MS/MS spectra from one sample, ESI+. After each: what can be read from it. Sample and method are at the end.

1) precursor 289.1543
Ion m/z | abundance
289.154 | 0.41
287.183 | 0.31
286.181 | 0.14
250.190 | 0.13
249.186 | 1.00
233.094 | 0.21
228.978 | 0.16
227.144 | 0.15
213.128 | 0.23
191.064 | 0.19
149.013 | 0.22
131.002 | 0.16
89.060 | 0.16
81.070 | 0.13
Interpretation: Small ions: 89.060 C4H9O2+, 81.070 C6H9+. Possible markers: 89.060 (polyethylene glycol unit). No confident formula. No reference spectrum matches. RT = 23.4 min

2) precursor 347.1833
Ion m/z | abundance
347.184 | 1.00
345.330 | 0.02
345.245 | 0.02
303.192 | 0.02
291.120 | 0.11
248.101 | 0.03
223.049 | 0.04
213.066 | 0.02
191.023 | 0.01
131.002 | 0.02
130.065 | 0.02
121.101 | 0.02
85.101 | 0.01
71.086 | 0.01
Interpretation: Mass differences fit C4H8 to 291.120. Small ions: 130.065 C9H8N+, 121.101 C9H13+, 85.101 C6H13+, 71.086 C5H11+. Possible markers: 130.065 (indole methylene). No confident formula. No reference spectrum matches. RT = 22.5 min

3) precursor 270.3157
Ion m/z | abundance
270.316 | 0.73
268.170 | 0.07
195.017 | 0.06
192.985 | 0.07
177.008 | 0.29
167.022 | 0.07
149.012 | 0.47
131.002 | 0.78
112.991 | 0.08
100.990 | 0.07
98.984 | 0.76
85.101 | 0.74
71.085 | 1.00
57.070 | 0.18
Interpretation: Ion formula C18H40N+; adduct and structure open. RT = 23.3 min

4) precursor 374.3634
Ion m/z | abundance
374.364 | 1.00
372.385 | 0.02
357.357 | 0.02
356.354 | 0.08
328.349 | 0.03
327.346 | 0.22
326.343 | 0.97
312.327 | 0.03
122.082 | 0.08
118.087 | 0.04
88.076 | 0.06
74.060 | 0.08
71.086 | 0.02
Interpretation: Tentatively N,N-bis(2-hydroxyethyl)octadecan-1-amine oxide, CCCCCCCCCCCCCCCCCC[N+]([O-])(CCO)CCO or a related isomer (C22H47NO3, [M+H]+). Likely class: Organonitrogen compounds. RT = 22.9 min.
Structure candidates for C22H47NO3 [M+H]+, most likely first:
N,N-bis(2-hydroxyethyl)octadecan-1-amine oxide, CCCCCCCCCCCCCCCCCC[N+]([O-])(CCO)CCO (0.64)
other (0.36)
Assigned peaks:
74.060 C3H8NO+
88.076 C4H10NO+
118.087 C5H12NO2+
122.082 C4H12NO3+
326.343 C21H44NO+ loss of CH4O2
356.354 C22H46NO2+ loss of H2O
374.364 C22H48NO3+ precursor

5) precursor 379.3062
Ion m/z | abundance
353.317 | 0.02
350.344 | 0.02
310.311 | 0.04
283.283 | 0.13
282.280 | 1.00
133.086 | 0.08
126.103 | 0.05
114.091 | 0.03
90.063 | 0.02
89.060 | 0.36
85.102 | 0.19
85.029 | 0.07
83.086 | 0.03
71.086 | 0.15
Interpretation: Small ions: 133.086 C6H13O3+, 126.103 C6H12N3+, 89.060 C4H9O2+, 85.102 C6H13+, 85.029 C4H5O2+, 71.086 C5H11+. Possible markers: 89.060 (polyethylene glycol unit). Ranked ion formulas (unconfirmed): C21H39N4O2+ (score 0.17, explains 70%). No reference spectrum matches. RT = 22.3 min

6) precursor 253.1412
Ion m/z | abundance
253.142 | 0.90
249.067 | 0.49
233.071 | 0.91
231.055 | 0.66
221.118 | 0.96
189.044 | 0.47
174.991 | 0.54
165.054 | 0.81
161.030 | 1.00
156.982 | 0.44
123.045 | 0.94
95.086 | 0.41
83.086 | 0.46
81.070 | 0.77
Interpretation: Best ion formula, uncertain: C12H22NaO4+. The call may need more than this one scan. Much of the strong signal is not assigned to this ion. RT = 22.9 min

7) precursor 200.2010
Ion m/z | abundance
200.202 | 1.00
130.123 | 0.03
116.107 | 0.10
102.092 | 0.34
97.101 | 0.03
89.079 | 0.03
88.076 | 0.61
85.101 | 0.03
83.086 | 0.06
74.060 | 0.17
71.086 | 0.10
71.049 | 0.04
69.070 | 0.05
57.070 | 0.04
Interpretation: [M+H]+ of C12H25NO; probably Dodecanamide, CCCCCCCCCCCC(N)=O or a near isomer. Likely class: Fatty Acyls. RT = 22.7 min.
Structure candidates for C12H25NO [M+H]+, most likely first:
Dodecanamide, CCCCCCCCCCCC(N)=O (0.80)
other (0.20)
Assigned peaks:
57.070 C4H9+
69.070 C5H9+
71.049 C4H7O+
71.086 C5H11+
74.060 C3H8NO+
83.086 C6H11+
85.101 C6H13+
88.076 C4H10NO+
97.101 C7H13+
102.092 C5H12NO+ loss of C7H14
116.107 C6H14NO+ loss of C6H12
130.123 C7H16NO+ loss of C5H10
200.202 C12H26NO+ precursor

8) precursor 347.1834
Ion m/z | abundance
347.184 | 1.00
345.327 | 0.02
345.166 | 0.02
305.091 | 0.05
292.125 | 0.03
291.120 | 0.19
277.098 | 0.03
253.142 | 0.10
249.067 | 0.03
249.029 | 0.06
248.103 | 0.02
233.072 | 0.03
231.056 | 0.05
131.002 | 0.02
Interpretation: Mass differences fit C4H8 to 291.120. No confident formula. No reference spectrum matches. RT = 23.0 min

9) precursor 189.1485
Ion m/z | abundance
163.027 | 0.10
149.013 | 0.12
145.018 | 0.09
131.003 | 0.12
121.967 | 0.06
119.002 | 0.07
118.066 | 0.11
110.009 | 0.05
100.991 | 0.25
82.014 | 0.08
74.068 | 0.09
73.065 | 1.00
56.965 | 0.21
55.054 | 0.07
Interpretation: Likely formula C10H20O3 ([M+H]+, ion C10H21O3+). RT = 23.6 min.
Assigned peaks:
55.054 C4H7+
73.065 C4H9O+

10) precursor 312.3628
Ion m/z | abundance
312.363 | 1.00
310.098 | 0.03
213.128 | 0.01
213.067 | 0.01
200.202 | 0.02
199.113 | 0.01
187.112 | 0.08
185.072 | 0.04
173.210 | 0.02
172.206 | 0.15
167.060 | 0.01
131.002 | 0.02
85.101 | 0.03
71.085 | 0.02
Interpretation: Likely formula C21H45N ([M+H]+, ion C21H46N+). RT = 22.7 min

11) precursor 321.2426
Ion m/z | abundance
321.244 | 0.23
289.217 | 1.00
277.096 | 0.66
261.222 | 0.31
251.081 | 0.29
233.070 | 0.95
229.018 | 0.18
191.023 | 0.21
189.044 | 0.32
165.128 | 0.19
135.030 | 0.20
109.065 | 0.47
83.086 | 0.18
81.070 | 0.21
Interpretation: Likely formula C20H32O3 ([M+H]+, ion C20H33O3+). RT = 22.4 min

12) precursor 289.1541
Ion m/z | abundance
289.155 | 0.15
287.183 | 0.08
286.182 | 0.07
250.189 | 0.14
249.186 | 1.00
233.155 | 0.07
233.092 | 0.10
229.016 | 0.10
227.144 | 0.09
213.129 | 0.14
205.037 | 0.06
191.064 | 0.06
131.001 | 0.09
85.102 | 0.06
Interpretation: Best ion formula, uncertain: C16H21N2O3+. This scan alone may not settle the call. Much of the strong signal is not assigned to this ion. RT = 23.3 min

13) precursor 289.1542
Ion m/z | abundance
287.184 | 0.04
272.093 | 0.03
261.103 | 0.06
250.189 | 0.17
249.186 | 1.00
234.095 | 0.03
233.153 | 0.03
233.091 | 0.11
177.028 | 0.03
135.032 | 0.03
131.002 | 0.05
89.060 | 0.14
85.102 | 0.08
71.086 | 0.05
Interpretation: Best ion formula, uncertain: C16H21N2O3+. This scan alone may not settle the call. Much of the strong signal is not assigned to this ion. RT = 23.2 min

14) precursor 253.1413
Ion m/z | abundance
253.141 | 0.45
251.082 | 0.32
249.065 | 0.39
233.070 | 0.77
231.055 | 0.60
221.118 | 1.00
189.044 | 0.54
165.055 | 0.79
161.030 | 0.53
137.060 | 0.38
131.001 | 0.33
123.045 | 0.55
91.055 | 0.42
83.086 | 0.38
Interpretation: Best ion formula, uncertain: C12H22NaO4+. The call may need more than this one scan. Much of the strong signal is not assigned to this ion. RT = 22.9 min

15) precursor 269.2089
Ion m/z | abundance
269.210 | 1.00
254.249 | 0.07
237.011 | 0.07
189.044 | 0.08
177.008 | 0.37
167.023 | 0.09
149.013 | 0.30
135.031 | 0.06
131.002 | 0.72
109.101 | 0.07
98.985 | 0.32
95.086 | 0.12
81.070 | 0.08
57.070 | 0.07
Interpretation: Small ions: 81.070 C6H9+, 57.070 C4H9+. No confident formula. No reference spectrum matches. RT = 23.7 min

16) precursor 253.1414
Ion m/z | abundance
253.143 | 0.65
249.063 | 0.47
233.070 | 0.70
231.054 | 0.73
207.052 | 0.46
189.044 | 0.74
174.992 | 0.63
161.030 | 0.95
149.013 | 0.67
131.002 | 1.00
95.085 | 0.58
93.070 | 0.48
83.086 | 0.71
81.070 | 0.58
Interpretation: Small ions: 95.085 C7H11+, 83.086 C6H11+, 81.070 C6H9+. No confident formula. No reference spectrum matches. RT = 23.0 min

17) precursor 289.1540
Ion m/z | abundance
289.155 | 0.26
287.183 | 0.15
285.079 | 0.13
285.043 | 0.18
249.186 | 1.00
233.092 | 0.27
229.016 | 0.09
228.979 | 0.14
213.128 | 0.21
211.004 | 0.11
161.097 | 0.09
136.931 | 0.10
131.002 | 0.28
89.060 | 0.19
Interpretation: Mass differences fit C4H8 to 233.092. Small ions: 89.060 C4H9O2+. Possible markers: 89.060 (polyethylene glycol unit). No confident formula. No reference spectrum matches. RT = 23.4 min

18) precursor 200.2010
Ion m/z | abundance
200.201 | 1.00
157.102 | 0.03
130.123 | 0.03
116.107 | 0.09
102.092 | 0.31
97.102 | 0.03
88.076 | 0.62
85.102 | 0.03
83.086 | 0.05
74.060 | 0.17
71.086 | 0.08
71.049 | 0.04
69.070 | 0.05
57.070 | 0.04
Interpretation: [M+H]+ of C12H25NO; probably Dodecanamide, CCCCCCCCCCCC(N)=O or a near isomer. Likely class: Fatty Acyls. RT = 22.7 min.
Structure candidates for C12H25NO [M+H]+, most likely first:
Dodecanamide, CCCCCCCCCCCC(N)=O (0.80)
other (0.20)
Assigned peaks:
57.070 C4H9+
69.070 C5H9+
71.049 C4H7O+
71.086 C5H11+
74.060 C3H8NO+
83.086 C6H11+
85.102 C6H13+
88.076 C4H10NO+
97.102 C7H13+
102.092 C5H12NO+ loss of C7H14
116.107 C6H14NO+ loss of C6H12
130.123 C7H16NO+ loss of C5H10
200.201 C12H26NO+ precursor

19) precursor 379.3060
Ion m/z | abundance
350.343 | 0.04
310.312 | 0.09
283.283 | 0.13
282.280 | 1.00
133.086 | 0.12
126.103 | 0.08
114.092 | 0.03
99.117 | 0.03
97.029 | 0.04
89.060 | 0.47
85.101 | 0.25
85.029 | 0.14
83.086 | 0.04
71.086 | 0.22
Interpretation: Best ion formula, uncertain: C20H43O6+. The call may need more than this one scan. RT = 22.4 min.
Structure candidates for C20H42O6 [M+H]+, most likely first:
2-[2-[2-[2-(2-decoxyethoxy)ethoxy]ethoxy]ethoxy]ethanol, CCCCCCCCCCOCCOCCOCCOCCOCCO (0.29)
CCCCCCC(C)CCOCCOCCOCCOCCOCCO (0.03)
other (0.68)
Assigned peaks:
71.086 C5H11+
83.086 C6H11+
85.029 C4H5O2+
85.101 C6H13+
89.060 C4H9O2+
133.086 C6H13O3+

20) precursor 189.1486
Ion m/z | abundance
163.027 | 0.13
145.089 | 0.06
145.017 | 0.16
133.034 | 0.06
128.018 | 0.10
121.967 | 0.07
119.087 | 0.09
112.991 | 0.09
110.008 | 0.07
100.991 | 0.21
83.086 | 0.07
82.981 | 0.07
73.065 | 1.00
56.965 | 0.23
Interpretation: Likely formula C10H20O3 ([M+H]+, ion C10H21O3+). RT = 23.6 min.
Assigned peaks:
73.065 C4H9O+
83.086 C6H11+
119.087 C9H11+ loss of CH10O3

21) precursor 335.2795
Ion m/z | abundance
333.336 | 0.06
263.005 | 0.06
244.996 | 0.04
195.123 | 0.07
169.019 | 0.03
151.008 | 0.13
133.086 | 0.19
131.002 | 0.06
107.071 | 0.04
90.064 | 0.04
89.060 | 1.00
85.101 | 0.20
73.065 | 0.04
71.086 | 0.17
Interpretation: Tentatively 2-[2-[2-(2-decoxyethoxy)ethoxy]ethoxy]ethanol, CCCCCCCCCCOCCOCCOCCOCCO or a related isomer (C18H38O5, [M+H]+). Likely class: Organooxygen compounds. RT = 23.5 min.
Structure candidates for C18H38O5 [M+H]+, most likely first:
2-[2-[2-(2-decoxyethoxy)ethoxy]ethoxy]ethanol, CCCCCCCCCCOCCOCCOCCOCCO (0.67)
other (0.33)
Assigned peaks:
71.086 C5H11+
85.101 C6H13+
107.071 C4H11O3+
195.123 C8H19O5+

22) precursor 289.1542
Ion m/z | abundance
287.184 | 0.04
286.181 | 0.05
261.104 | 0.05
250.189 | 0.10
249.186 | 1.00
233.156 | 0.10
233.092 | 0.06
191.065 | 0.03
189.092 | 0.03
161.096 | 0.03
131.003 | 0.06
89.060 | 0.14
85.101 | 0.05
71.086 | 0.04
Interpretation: Best ion formula, uncertain: C16H21N2O3+. This scan alone may not settle the call. Much of the strong signal is not assigned to this ion. RT = 23.2 min

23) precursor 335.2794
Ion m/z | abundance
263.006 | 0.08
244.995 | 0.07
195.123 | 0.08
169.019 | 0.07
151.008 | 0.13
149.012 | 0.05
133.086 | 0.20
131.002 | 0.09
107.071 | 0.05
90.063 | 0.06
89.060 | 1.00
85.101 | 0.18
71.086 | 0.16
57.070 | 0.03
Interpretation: Tentatively 2-[2-[2-(2-decoxyethoxy)ethoxy]ethoxy]ethanol, CCCCCCCCCCOCCOCCOCCOCCO or a related isomer (C18H38O5, [M+H]+). Likely class: Organooxygen compounds. RT = 23.4 min.
Structure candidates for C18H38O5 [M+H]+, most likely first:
2-[2-[2-(2-decoxyethoxy)ethoxy]ethoxy]ethanol, CCCCCCCCCCOCCOCCOCCOCCO (0.67)
other (0.33)
Assigned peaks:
71.086 C5H11+
85.101 C6H13+
107.071 C4H11O3+
195.123 C8H19O5+

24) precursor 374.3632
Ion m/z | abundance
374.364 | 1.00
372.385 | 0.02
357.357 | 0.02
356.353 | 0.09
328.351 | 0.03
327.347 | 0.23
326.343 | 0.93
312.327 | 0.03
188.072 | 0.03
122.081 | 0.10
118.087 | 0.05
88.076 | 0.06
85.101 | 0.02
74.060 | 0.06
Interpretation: Tentatively N,N-bis(2-hydroxyethyl)octadecan-1-amine oxide, CCCCCCCCCCCCCCCCCC[N+]([O-])(CCO)CCO or a related isomer (C22H47NO3, [M+H]+). Likely class: Organonitrogen compounds. RT = 22.9 min.
Structure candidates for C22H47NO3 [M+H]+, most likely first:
N,N-bis(2-hydroxyethyl)octadecan-1-amine oxide, CCCCCCCCCCCCCCCCCC[N+]([O-])(CCO)CCO (0.64)
other (0.36)
Assigned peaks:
74.060 C3H8NO+
88.076 C4H10NO+
118.087 C5H12NO2+
122.081 C4H12NO3+
326.343 C21H44NO+ loss of CH4O2
356.353 C22H46NO2+ loss of H2O
374.364 C22H48NO3+ precursor

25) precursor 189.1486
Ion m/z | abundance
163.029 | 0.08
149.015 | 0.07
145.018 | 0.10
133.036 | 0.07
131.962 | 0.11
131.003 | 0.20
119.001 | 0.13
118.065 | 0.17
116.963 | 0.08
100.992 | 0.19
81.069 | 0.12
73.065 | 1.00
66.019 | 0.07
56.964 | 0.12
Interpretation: Likely formula C10H20O3 ([M+H]+, ion C10H21O3+). RT = 23.5 min.
Assigned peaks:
73.065 C4H9O+
81.069 C6H9+

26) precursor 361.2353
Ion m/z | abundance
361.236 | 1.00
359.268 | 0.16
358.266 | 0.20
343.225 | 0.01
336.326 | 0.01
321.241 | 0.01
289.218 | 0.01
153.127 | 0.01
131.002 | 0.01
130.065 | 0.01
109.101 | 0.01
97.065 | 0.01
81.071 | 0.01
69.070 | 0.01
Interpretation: Small ions: 97.065 C6H9O+, 81.071 C6H9+. No confident formula. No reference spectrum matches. RT = 22.4 min

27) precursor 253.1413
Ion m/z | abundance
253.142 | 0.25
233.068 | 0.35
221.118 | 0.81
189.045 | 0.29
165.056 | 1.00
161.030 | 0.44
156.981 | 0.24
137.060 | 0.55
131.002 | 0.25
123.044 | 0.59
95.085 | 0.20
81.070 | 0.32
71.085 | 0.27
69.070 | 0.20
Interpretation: Best ion formula, uncertain: C12H22NaO4+. The call may need more than this one scan. Much of the strong signal is not assigned to this ion. RT = 22.9 min

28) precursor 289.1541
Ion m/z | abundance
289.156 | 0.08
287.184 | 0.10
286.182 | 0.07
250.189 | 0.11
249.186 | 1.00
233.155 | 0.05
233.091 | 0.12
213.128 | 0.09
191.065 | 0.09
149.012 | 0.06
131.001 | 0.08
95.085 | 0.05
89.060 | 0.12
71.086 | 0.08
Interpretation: Best ion formula, uncertain: C16H21N2O3+. This scan alone may not settle the call. Much of the strong signal is not assigned to this ion. RT = 23.3 min

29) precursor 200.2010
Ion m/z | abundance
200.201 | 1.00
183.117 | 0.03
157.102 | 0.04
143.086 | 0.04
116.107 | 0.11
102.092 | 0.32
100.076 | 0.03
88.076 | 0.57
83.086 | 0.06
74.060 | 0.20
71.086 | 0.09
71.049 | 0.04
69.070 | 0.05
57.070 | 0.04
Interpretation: [M+H]+ of C12H25NO; probably Dodecanamide, CCCCCCCCCCCC(N)=O or a near isomer. Likely class: Fatty Acyls. RT = 22.6 min.
Structure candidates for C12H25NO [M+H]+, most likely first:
Dodecanamide, CCCCCCCCCCCC(N)=O (0.79)
other (0.21)
Assigned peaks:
57.070 C4H9+
69.070 C5H9+
71.049 C4H7O+
71.086 C5H11+
74.060 C3H8NO+
83.086 C6H11+
88.076 C4H10NO+
100.076 C5H10NO+
102.092 C5H12NO+ loss of C7H14
116.107 C6H14NO+ loss of C6H12
200.201 C12H26NO+ precursor

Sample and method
Mass spectrometer: maXis
Study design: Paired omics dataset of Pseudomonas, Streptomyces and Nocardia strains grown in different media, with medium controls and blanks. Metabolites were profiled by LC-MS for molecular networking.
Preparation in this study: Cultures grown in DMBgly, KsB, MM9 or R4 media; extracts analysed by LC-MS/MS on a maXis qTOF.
Run type: medium control
Medium: DMBgly
Study: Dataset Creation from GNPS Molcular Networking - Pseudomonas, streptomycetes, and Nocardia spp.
Keywords: paired omics, Pseudomonas, Nocardia, Streptomycetes
